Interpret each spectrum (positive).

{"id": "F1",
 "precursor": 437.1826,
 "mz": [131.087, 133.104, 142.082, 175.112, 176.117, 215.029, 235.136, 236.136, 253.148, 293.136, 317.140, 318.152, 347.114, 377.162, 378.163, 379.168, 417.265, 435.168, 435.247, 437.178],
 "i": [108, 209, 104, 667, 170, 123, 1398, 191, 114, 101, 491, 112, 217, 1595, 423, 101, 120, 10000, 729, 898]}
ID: Best ion formula, uncertain: C20H30NaO9+. A better scan would help confirm this. Much of the strong signal is not assigned to this ion. It comes off at 286 s.

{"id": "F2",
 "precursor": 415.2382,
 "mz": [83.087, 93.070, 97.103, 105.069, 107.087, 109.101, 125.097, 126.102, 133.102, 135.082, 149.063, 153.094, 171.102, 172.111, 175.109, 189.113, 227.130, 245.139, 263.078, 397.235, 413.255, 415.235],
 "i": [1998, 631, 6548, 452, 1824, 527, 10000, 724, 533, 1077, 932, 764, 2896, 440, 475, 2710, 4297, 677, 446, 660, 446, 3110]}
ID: Best ion formula, uncertain: C21H35O8+. (p = 0.67). It comes off at 292 s.
Assigned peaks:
- 415.235 precursor
- 263.078 C10H15O8+
- 245.139 C12H21O5+
- 227.130 C12H19O4+
- 189.113 C9H17O4+
- 171.102 C9H15O3+
- 135.082 C9H11O+
- 133.102 C10H13+
- 125.097 C8H13O+
- 109.101 C8H13+
- 107.087 C8H11+
- 105.069 C8H9+
- 97.103 C7H13+
- 93.070 C7H9+
- 83.087 C6H11+

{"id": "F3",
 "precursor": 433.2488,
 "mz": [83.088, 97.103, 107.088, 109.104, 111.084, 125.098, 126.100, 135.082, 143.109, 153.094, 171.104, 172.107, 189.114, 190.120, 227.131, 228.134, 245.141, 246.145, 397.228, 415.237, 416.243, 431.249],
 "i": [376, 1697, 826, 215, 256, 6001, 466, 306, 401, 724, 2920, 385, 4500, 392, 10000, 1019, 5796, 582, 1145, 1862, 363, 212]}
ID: Best ion formula, uncertain: C21H37O9+. It comes off at 292 s.
Assigned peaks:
- 415.237 C21H35O8+
- 245.141 C12H21O5+
- 227.131 C12H19O4+
- 189.114 C9H17O4+
- 171.104 C9H15O3+
- 125.098 C8H13O+
- 107.088 C8H11+
- 97.103 C7H13+

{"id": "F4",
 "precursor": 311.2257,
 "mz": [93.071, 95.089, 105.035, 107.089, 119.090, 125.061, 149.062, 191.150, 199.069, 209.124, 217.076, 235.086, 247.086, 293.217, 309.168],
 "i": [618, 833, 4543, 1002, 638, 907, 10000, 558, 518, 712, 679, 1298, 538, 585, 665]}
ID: The ion is C18H31O4+. A better scan would help confirm this. (p = 0.95). It comes off at 296 s.
Assigned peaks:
- 149.062 C9H9O2+
- 125.061 C7H9O2+
- 105.035 C7H5O+
- 93.071 C7H9+

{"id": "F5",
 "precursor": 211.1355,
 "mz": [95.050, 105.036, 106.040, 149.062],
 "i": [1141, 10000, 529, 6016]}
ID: The ion is C12H19O3+. A better scan would help confirm this. Much of the strong signal is not assigned to this ion. It comes off at 299 s.

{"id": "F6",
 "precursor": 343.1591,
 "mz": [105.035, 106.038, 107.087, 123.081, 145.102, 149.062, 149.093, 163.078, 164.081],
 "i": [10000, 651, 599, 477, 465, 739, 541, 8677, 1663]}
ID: Best ion formula, uncertain: C20H24ClN2O+. A better scan would help confirm this. (p = 0.68). It comes off at 300 s.
Assigned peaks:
- 145.102 C11H13+
- 123.081 C8H11O+
- 107.087 C8H11+
- 105.035 C7H5O+

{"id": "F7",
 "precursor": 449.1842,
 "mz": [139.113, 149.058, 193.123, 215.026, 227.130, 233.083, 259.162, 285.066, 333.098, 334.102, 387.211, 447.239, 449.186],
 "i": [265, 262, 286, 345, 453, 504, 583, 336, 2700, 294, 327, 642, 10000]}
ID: Ranked ion formulas (unconfirmed): C22H30N2O6P+ 0.09. It comes off at 302 s.

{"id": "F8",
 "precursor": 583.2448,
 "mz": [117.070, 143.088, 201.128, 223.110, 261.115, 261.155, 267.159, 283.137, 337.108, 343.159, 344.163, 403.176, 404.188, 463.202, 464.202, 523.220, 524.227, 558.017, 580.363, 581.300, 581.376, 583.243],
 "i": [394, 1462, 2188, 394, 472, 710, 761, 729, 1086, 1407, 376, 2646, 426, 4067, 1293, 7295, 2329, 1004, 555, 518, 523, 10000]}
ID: Best ion formula, uncertain: C28H39O13+. A better scan would help confirm this. (p = 0.71). It comes off at 304 s.
Assigned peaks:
- 583.243 precursor
- 523.220 C26H35O11+
- 463.202 C24H31O9+
- 403.176 C22H27O7+
- 267.159 C15H23O4+
- 261.115 C15H17O4+
- 223.110 C16H15O+
- 201.128 C14H17O+
- 117.070 C9H9+

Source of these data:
Sample origin: Homo sapiens
Mass spectrometer: maXis
Preparation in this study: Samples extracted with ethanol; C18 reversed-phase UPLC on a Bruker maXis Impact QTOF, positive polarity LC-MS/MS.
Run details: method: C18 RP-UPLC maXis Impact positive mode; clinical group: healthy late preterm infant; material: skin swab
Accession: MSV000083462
